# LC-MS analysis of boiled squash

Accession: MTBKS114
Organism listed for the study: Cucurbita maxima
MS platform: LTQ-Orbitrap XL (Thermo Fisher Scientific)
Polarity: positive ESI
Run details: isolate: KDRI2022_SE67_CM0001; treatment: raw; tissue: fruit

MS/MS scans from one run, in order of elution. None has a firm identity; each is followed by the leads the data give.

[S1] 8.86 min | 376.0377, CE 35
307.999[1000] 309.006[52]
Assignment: Prochloraz, CCCN(CCOc1c(Cl)cc(Cl)cc1Cl)C(=O)n1ccnc1 or a close isomer (C15H16Cl3N3O2, [M+H]+). Class: Phenol ethers. Estimated probability 1.00.
Candidates for C15H16Cl3N3O2 [M+H]+, with the chance of each: Prochloraz, CCCN(CCOc1c(Cl)cc(Cl)cc1Cl)C(=O)n1ccnc1 (37%); not listed (63%)

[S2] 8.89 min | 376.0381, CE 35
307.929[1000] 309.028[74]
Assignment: The ion is C15H17Cl3N3O2+. A better scan would help confirm this. Much of the strong signal is not assigned to this ion.

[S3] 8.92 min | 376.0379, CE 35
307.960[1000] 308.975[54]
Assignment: The ion is C15H17Cl3N3O2+. A better scan would help confirm this. Much of the strong signal is not assigned to this ion.

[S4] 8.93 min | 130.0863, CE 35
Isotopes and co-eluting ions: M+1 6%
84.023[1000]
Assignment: Tentative composition C6H12NO2+. Much of the strong signal is not assigned to this ion.

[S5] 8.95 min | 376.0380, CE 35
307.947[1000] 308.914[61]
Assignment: The ion is C15H17Cl3N3O2+. A better scan would help confirm this. Much of the strong signal is not assigned to this ion.

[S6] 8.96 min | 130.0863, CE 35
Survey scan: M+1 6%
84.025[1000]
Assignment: Tentative composition C6H12NO2+. A better scan would help confirm this. Much of the strong signal is not assigned to this ion.

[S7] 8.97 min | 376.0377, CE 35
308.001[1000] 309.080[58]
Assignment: Tentatively Prochloraz, CCCN(CCOc1c(Cl)cc(Cl)cc1Cl)C(=O)n1ccnc1 (C15H16Cl3N3O2, [M+H]+). Class: Phenol ethers. A better scan would help confirm this. Estimated probability 0.69.
Candidates for C15H16Cl3N3O2 [M+H]+, with the chance of each: Prochloraz, CCCN(CCOc1c(Cl)cc(Cl)cc1Cl)C(=O)n1ccnc1 (69%); not listed (31%)

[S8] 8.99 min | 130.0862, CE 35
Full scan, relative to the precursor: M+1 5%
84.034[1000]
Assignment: Tentative composition C6H12NO2+. Much of the strong signal is not assigned to this ion.

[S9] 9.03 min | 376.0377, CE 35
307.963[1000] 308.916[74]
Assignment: The ion is C15H17Cl3N3O2+. A better scan would help confirm this. Much of the strong signal is not assigned to this ion.

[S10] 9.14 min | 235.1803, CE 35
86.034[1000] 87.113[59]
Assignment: Tentative composition C14H23N2O+. Much of the strong signal is not assigned to this ion.

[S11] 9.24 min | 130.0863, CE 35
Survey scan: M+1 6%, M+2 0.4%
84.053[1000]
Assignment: Tentative composition C6H12NO2+. A better scan would help confirm this. Much of the strong signal is not assigned to this ion.

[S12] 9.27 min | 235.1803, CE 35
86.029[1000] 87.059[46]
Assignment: Tentative composition C14H23N2O+. Much of the strong signal is not assigned to this ion.

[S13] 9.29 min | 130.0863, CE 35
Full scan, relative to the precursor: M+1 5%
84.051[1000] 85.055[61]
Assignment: Tentative composition C6H12NO2+. Much of the strong signal is not assigned to this ion.

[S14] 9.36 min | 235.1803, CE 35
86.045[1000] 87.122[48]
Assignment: Tentative composition C14H23N2O+. Much of the strong signal is not assigned to this ion.

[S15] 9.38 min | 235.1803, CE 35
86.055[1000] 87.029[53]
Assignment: Tentative composition C14H23N2O+. Much of the strong signal is not assigned to this ion.

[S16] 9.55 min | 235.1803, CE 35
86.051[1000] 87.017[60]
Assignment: Tentative composition C14H23N2O+. Much of the strong signal is not assigned to this ion.

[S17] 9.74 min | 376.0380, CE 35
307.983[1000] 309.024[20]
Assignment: The ion is C15H17Cl3N3O2+. A better scan would help confirm this. Much of the strong signal is not assigned to this ion.

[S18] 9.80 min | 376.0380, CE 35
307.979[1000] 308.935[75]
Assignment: The ion is C15H17Cl3N3O2+. A better scan would help confirm this.

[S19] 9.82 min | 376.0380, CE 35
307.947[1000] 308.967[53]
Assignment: Tentative composition C15H17Cl3N3O2+. Much of the strong signal is not assigned to this ion.

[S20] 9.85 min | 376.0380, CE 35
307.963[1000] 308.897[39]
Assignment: The ion is C15H17Cl3N3O2+. A better scan would help confirm this. Much of the strong signal is not assigned to this ion.

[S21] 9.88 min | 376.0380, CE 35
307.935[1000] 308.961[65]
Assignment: The ion is C15H17Cl3N3O2+. A better scan would help confirm this. Much of the strong signal is not assigned to this ion.

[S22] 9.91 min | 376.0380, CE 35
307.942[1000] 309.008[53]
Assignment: The ion is C15H17Cl3N3O2+. A better scan would help confirm this. Much of the strong signal is not assigned to this ion.

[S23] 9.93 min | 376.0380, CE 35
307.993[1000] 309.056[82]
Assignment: The ion is C15H17Cl3N3O2+. A better scan would help confirm this. Much of the strong signal is not assigned to this ion.

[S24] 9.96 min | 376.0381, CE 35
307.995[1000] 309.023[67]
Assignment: The ion is C15H17Cl3N3O2+. A better scan would help confirm this. Much of the strong signal is not assigned to this ion.

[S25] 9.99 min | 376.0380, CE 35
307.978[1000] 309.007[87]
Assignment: The ion is C15H17Cl3N3O2+. A better scan would help confirm this.
